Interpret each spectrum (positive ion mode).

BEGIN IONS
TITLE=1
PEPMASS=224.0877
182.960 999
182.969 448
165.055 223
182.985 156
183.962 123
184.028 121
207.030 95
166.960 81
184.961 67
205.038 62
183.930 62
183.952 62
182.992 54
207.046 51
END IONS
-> Reads as inorganic or metal-containing ion. A better scan would help confirm this. Confidence 0.71. Retention time: 1.7 min.

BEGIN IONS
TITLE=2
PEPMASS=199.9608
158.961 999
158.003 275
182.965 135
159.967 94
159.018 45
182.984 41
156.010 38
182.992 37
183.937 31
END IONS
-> Reads as inorganic or metal-containing ion. Confidence 0.80. Retention time: 1.7 min.

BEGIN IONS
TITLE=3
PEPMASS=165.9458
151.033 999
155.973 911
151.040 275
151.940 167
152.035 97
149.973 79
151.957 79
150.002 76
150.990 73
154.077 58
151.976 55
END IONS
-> Reads as inorganic or metal-containing ion. A better scan would help confirm this. Confidence 0.77. Retention time: 1.7 min.

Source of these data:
Source: Zostera marina
Study design: Eelgrass (Zostera marina) leaf surface and whole tissue metabolites were compared across extraction methods by LC-MS/MS to understand chemical defence against epiphytic yeasts. Surface extracts were obtained by C18 adsorption or isopropanol dipping, and whole leaf extracts by methanol extraction before and after surface removal.
This injection: extract: surface-free whole leaf, methanol ASE; material: leaf; method: UPLC-QTOF DDA MS/MS, 1 uL injection
Title: Zostera 171106 CDWpeak 150-1200mz
Repository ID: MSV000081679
